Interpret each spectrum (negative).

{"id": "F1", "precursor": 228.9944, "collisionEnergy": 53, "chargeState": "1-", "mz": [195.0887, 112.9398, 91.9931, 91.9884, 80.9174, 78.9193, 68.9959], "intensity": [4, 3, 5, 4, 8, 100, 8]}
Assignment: Ion formula probably C4H3F6O4-. A better scan would help confirm this. Some main peaks are unassigned, so the spectrum may be mixed. RT 7.4 min.

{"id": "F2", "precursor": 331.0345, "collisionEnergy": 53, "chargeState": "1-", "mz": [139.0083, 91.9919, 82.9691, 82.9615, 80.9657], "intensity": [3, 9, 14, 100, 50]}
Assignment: Reads as inorganic or metal-containing ion. RT 7.4 min.

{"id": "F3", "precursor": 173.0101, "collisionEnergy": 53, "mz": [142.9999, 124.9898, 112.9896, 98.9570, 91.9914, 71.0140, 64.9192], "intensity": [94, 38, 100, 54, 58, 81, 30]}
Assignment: Ion formula C6H5O6-; adduct and structure open. RT 7.5 min.

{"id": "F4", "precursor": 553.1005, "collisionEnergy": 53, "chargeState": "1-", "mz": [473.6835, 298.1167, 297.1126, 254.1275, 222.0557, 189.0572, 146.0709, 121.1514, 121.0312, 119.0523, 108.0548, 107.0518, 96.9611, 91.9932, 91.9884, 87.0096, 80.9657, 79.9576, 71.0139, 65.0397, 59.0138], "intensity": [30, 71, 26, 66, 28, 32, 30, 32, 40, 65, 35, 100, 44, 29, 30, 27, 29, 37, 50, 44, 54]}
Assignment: Ion formula probably C24H25O13S-. RT 7.5 min.

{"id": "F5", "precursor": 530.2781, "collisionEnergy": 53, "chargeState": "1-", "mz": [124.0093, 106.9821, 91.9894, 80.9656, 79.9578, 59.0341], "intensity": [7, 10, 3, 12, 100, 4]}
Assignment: Ranked ion formulas (unconfirmed): C26H44NO8S-, score 0.13. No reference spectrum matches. RT 7.6 min.

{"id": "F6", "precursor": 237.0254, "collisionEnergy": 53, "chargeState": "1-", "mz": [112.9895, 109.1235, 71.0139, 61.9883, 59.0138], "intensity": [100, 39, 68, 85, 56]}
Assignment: Ion formula probably C7H9O9-. Another ion of the same compound would help confirm this. RT 7.6 min.

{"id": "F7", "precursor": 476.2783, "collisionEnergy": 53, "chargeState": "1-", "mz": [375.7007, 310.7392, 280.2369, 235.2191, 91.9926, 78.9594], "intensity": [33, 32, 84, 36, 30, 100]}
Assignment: Ion formula C23H43NO7P-; adduct and structure open. A better scan would help confirm this. RT 7.7 min.

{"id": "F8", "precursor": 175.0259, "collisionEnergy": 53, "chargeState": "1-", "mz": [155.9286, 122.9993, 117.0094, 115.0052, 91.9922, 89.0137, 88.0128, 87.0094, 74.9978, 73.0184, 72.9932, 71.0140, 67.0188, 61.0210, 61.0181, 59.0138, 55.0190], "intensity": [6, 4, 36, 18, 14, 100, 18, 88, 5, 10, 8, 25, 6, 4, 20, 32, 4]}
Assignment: Ion formula probably C6H7O6-. Some main peaks are unassigned, so the spectrum may be mixed. RT 7.8 min.

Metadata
Organism: Mus musculus
Instrument: Thermo Q Exactive Orbitrap
Time: 4 h after injection
Dose: 3 µg per mouse
Treatment: intracerebroventricular leptin
Material: duodenum intestinal content
Sample: chromatography: HILIC; Merck SeQuant ZIC-HILIC (150 x 2.1 mm, 5 µm); treatment group: Leptin
Project: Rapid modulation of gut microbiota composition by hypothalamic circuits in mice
